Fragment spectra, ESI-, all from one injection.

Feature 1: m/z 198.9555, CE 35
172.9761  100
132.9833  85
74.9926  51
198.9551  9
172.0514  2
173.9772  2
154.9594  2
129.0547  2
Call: Likely inorganic or metal-containing ion. (p = 0.80). Eluted at 864 s.

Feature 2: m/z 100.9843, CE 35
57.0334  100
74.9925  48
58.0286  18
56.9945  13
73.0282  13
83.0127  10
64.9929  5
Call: Not annotated. The spectrum may be mixed. Eluted at 864 s.

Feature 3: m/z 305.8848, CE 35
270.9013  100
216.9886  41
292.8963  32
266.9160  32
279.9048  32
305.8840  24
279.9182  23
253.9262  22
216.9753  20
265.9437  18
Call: Likely inorganic or metal-containing ion. (p = 0.65). Eluted at 869 s.

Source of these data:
Instrument: Q Exactive
Preparation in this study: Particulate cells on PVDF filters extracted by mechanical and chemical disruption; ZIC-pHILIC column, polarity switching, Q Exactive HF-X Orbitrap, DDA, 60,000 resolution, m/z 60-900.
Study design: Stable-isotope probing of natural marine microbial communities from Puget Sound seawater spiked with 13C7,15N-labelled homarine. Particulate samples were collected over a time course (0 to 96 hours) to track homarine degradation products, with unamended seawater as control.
Run details: method: HILIC negative mode DDA; run type: standard; material: standard mix of compounds in water; chromatography: HILIC; SeQuant ZIC- pHILIC (150 x 2.1mm,5um)
Project: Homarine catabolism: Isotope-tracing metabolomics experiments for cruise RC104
